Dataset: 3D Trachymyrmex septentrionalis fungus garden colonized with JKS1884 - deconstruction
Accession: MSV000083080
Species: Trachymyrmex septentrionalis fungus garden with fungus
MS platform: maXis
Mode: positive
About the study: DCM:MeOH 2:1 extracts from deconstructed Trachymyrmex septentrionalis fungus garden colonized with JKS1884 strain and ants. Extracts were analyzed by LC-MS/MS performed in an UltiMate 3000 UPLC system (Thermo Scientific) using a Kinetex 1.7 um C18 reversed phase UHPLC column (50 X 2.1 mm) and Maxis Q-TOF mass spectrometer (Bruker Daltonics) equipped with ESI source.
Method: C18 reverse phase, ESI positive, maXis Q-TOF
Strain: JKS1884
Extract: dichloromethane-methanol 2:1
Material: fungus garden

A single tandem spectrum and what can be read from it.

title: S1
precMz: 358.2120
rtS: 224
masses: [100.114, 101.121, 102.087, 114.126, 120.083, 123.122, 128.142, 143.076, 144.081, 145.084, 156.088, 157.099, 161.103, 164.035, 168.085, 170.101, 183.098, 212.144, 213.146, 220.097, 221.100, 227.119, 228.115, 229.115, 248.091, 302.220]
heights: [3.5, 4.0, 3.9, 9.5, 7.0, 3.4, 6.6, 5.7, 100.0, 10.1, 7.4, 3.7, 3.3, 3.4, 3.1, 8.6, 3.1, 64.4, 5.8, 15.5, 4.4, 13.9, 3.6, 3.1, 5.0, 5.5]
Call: C20H28N3O3+; most likely C20H27N3O3 as [M+H]+. No structure assigned. Likely class: Indoles and derivatives. Confidence 0.88.
Fragment ions: m/z 144.081 C10H10N+; m/z 212.144 C15H18N+; m/z 220.097 C12H14NO3+; m/z 227.119 C14H15N2O+
Structure candidates for C20H27N3O3 [M+H]+, most likely first: Solitumidine A, C=CC(C)(C)c1[nH]c2ccccc2c1CCNC(=O)CCC(N)C(=O)O (0.10); other (0.90)
